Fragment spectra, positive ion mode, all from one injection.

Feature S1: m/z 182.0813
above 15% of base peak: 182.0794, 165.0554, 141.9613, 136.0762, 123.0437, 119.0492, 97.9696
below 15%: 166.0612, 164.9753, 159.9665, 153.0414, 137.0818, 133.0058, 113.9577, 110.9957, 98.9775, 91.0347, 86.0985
Mass differences fit NH3 to 165.0554, CH2O2 to 136.0762. RT = 0.4 min

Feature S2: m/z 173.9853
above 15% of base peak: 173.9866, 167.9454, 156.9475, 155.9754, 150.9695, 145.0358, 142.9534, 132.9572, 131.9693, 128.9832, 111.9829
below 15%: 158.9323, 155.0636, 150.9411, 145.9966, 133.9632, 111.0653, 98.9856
Reads as inorganic or metal-containing ion. Estimated probability 0.80. RT = 0.4 min

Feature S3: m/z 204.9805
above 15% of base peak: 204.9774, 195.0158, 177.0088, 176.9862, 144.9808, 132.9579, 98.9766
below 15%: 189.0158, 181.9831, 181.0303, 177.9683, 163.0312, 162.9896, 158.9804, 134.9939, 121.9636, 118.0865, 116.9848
Mass differences fit CO to 176.9862. RT = 0.6 min

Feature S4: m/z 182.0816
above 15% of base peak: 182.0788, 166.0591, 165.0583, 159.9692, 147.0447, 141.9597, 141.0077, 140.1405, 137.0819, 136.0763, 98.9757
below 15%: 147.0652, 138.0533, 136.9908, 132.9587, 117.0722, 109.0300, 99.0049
Mass differences fit H2O + NH3 to 147.0447, CH2O2 to 136.0763. RT = 0.5 min

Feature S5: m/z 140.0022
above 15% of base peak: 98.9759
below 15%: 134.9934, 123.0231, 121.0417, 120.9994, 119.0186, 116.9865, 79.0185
Reads as inorganic or metal-containing ion. Estimated probability 0.80. RT = 0.5 min

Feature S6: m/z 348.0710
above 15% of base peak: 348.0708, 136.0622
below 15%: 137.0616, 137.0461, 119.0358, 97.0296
Likely adenosine 5'-monophosphate, Nc1ncnc2c1ncn2C1OC(COP(=O)(O)O)C(O)C1O (C10H14N5O7P, [M+H]+). Estimated probability 0.77. RT = 0.3 min.
Structure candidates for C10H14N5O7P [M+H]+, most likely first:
- adenosine 5'-monophosphate, Nc1ncnc2c1ncn2C1OC(COP(=O)(O)O)C(O)C1O 77%
- 2'-Adenylic acid, Nc1ncnc2c1ncn2C1OC(CO)C(O)C1OP(=O)(O)O 4%
- 3'-AMP, Nc1ncnc2c1ncn2C1OC(CO)C(OP(=O)(O)O)C1O 3%
- something else 16%

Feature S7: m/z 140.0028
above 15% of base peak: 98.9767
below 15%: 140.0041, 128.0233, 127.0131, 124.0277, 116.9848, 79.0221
Reads as inorganic or metal-containing ion. Estimated probability 0.80. RT = 0.4 min

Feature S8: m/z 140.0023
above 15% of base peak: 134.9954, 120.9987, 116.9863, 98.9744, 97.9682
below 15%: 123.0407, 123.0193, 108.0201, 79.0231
Reads as inorganic or metal-containing ion. Estimated probability 0.80. RT = 0.6 min

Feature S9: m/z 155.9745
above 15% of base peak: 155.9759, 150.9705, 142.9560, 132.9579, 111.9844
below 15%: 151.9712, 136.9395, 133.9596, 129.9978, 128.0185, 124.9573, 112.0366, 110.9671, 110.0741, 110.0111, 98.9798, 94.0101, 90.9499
Reads as inorganic or metal-containing ion. Estimated probability 0.80. RT = 0.4 min

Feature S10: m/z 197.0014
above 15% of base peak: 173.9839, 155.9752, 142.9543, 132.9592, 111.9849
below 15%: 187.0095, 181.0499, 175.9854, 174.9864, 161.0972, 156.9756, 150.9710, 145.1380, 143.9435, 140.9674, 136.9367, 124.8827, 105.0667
Reads as inorganic or metal-containing ion. Estimated probability 0.80. RT = 0.4 min

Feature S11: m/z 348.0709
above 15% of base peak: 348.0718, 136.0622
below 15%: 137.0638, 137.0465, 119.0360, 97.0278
Likely adenosine 5'-monophosphate, Nc1ncnc2c1ncn2C1OC(COP(=O)(O)O)C(O)C1O (C10H14N5O7P, [M+H]+). Likely class: Purine nucleotides. Estimated probability 0.81. RT = 0.3 min.
Structure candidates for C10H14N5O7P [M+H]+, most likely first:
- adenosine 5'-monophosphate, Nc1ncnc2c1ncn2C1OC(COP(=O)(O)O)C(O)C1O 81%
- 3'-AMP, Nc1ncnc2c1ncn2C1OC(CO)C(OP(=O)(O)O)C1O 3%
- something else 16%

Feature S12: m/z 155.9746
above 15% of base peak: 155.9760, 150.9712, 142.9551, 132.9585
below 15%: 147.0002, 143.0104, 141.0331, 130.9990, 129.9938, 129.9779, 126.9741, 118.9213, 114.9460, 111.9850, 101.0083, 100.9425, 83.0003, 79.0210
Reads as inorganic or metal-containing ion. Estimated probability 0.80. RT = 0.4 min

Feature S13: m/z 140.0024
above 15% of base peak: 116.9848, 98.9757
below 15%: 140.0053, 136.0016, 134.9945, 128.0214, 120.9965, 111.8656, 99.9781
Reads as inorganic or metal-containing ion. Estimated probability 0.80. RT = 0.4 min

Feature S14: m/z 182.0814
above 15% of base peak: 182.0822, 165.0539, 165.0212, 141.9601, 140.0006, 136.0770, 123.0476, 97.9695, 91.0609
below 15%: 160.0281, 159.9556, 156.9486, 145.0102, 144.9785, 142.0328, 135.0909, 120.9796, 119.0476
Mass differences fit NH3 to 165.0539. RT = 0.5 min

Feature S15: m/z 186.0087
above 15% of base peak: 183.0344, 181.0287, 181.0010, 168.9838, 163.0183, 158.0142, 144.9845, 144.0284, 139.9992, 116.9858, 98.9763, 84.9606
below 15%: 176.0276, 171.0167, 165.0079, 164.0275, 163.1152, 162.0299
Ion formula probably C5H7FNNaO2P+. Estimated probability 0.54. RT = 0.8 min

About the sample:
Organism or sample type: Mus musculus
Acquired on: maXis
Sample metadata: health: autism spectrum disorder model
Project: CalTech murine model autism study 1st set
